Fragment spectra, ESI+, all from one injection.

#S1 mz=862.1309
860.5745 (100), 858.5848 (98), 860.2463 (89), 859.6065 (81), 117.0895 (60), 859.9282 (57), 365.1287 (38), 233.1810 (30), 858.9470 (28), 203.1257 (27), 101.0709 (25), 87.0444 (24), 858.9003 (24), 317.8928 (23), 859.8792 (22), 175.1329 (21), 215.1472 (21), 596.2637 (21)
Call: By mass alone: 101.0709 C4H9N2O+, 87.0444 C4H7O2+. RT 591 s.

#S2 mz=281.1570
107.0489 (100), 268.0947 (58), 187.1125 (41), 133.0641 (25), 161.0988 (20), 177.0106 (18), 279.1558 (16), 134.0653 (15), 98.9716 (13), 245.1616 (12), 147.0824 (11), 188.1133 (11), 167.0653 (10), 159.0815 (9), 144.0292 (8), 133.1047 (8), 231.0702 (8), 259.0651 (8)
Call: Best ion formula, uncertain: C16H25O2S+. RT 182 s.
Peaks:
- 187.1125 = C13H15O+ (C3H10OS lost)
- 161.0988 = C8H17OS+ (C8H8O lost)
- 133.1047 = C7H17S+ (C9H8O2 lost)
- 133.0641 = C9H9O+ (C7H16OS lost)
- 107.0489 = C7H7O+ (C9H18OS lost)

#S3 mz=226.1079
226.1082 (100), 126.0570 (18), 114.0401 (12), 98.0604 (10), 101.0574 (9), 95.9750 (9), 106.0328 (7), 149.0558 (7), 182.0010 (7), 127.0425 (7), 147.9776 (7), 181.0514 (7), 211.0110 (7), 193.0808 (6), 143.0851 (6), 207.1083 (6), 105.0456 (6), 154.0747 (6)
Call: Best ion formula, uncertain: C11H16NO4+. A better scan would help confirm this. RT 45 s.

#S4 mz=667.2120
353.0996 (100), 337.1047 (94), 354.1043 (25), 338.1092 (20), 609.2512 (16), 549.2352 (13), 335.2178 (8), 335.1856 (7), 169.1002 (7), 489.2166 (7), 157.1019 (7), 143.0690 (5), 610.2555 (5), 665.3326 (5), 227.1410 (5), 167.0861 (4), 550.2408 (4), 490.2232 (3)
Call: By mass alone: 169.1002 C13H13+, 157.1019 C12H13+. RT 274 s.

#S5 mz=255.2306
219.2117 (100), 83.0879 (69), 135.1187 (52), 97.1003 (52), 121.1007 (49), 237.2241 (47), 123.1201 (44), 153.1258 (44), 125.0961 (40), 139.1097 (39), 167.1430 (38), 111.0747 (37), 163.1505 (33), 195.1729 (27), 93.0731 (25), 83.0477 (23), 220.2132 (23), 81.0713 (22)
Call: Best ion formula, uncertain: C16H31O2+. Some main peaks are unassigned, so the spectrum may be mixed. RT 422 s.

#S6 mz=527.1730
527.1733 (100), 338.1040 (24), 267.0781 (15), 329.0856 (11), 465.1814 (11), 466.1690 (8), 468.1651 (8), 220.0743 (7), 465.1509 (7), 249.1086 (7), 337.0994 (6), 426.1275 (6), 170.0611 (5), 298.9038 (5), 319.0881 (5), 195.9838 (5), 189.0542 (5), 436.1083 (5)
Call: Best ion formula, uncertain: C22H32NaO13+. This spectrum alone may not be enough to confirm it. RT 135 s.

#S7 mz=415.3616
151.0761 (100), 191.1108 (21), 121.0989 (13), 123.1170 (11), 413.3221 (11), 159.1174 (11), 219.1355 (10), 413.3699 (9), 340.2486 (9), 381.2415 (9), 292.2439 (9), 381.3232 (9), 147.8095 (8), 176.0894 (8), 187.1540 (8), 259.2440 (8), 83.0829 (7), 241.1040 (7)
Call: By mass alone: 159.1174 C12H15+, 151.0761 C9H11O2+, 123.1170 C9H15+. RT 466 s.

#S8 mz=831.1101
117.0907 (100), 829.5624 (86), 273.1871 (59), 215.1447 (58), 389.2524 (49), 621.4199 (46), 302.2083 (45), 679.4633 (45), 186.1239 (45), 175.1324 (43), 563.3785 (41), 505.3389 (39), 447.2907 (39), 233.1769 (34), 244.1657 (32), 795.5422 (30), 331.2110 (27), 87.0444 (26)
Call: By mass alone: 87.0444 C4H7O2+. RT 541 s.

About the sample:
Organism: Homo sapiens
MS platform: maXis
Preparation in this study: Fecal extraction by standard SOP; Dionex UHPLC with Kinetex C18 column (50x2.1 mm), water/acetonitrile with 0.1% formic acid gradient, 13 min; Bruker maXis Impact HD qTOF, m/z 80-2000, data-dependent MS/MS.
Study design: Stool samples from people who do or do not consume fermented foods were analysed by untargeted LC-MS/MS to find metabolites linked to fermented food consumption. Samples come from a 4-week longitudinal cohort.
This injection: material: feces
Title: Danone fermentation study
